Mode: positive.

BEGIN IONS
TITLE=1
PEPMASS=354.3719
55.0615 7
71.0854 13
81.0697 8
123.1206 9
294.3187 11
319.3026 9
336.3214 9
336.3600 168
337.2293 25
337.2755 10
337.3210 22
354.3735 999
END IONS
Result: Losses from the precursor: H2O to 336.3600. By mass alone: 71.0854 C5H11+. Elutes at 3.0 min.

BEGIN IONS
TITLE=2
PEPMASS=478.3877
88.1127 633 C5H14N+
167.9966 37
179.1259 30
376.3141 66 C28H40+•
443.2556 48
460.3879 49
461.3909 110
478.3911 999 precursor
END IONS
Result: Ion formula C29H52NO4+; adduct and structure open. This scan alone may not settle the call. Elutes at 3.0 min.

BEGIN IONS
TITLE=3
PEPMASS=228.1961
55.0575 71
67.0564 97
69.0715 31
79.0559 20
81.0710 105
83.0868 59
93.0709 25
95.0860 254 C7H11+
97.0685 15
97.1017 39 C7H13+
109.1022 118
111.0810 17 C7H11O+
119.0859 44 C9H11+
121.1017 31 C9H13+
123.1164 17 C9H15+
127.0929 15
133.1003 64 C10H13+
135.1153 18
137.0970 21
147.1165 38 C11H15+
149.1318 27 C11H17+
151.1119 17 C10H15O+
151.1459 61
165.1668 14
175.1466 337
193.1586 246 C13H21O+
210.1824 23
211.1691 201 C13H23O2+
228.1944 999 precursor
END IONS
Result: Ion formula C13H26NO2+; adduct and structure open. Likely class: Fatty Acyls. This scan alone may not settle the call. Elutes at 3.0 min.

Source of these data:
Organism or sample type: Mus musculus
Sample: treatment: high-fat diet; strain: C57BL/6; time: 24 weeks of age; material: dorsal root ganglia
Title: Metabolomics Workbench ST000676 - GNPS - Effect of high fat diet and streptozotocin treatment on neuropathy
